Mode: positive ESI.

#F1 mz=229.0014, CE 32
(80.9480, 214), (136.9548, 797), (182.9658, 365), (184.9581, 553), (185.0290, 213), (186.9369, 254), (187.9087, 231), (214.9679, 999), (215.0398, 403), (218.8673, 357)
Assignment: Likely inorganic or metal-containing ion. (p = 0.80) The spectrum may be mixed. Retention 1060 s.

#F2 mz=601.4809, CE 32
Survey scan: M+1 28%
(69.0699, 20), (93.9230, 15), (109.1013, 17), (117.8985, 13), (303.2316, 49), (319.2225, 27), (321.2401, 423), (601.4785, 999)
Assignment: Tentative composition C36H66NaO5+. (p = 0.54). Retention 1055 s.
Annotated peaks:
  601.4785 C36H66NaO5+ precursor
  321.2401 C18H34NaO3+
  303.2316 C20H31O2+
  109.1013 C8H13+
  69.0699 C5H9+

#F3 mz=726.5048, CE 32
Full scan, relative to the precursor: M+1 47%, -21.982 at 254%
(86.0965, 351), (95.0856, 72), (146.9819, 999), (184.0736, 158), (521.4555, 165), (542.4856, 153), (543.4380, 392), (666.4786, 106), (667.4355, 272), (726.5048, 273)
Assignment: Likely formula C38H74NO8P ([M+Na]+, ion C38H74NNaO8P+). Likely class: Glycerophospholipids. This scan alone may not settle the call. (p = 0.81). Retention 1057 s.
Annotated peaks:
  726.5048 C38H74NNaO8P+ precursor
  543.4380 C33H60NaO4+
  146.9819 C2H5NaO4P+
  95.0856 C7H11+
  86.0965 C5H12N+

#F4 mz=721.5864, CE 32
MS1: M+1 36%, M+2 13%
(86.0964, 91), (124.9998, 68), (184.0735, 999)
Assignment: A weak lead: SM 34:0;O3, C39H81N2O7P, [M+H]+. This scan alone may not settle the call. (p = 0.69). Retention 1056 s.
Annotated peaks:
  184.0735 C5H15NO4P+
  124.9998 C2H6O4P+
  86.0964 C5H12N+

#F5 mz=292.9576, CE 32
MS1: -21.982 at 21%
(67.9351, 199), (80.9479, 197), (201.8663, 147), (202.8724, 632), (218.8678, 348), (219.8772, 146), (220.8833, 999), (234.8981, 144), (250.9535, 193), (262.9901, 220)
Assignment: Likely inorganic or metal-containing ion. (p = 0.80). Retention 1057 s.

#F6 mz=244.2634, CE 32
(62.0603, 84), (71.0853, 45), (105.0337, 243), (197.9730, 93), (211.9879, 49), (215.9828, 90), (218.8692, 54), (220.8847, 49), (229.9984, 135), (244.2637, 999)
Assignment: Likely formula C15H33NO ([M+H]+, ion C15H34NO+). The spectrum may be mixed. Retention 1061 s.

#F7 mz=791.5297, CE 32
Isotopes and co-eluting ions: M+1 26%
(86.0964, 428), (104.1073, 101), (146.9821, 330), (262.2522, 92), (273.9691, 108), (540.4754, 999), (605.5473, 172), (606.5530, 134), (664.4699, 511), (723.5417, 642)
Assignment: Fragments with one fitting formula: 104.1073 C5H14NO+, 86.0964 C5H12N+. Retention 1053 s.

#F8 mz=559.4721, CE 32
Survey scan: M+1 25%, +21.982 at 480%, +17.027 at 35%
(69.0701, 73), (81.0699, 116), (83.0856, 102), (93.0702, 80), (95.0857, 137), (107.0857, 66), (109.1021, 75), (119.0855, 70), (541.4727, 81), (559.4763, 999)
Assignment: Candidate ion formulas, none certain: C36H63O4+ (score 0.73, explains 68%). If right, neutral C36H62O4, [M+H]+. If C36H63O4+: assigned ions: 119.0855 C9H11+, 109.1021 C8H13+, 107.0857 C8H11+, 95.0857 C7H11+, 93.0702 C7H9+, 83.0856 C6H11+, 81.0699 C6H9+, 69.0701 C5H9+. Retention 1057 s.

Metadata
Sample origin: Homo sapiens
Mass spectrometer: Thermo Q Exactive HF-X Orbitrap
Run type: standard
Material: NIST SRM 1950 blood plasma
Run details: chromatography: Reversed phase; Acquity UPLC HSS T3 C18 (100 x 2.1mm, 1.8um)
Title: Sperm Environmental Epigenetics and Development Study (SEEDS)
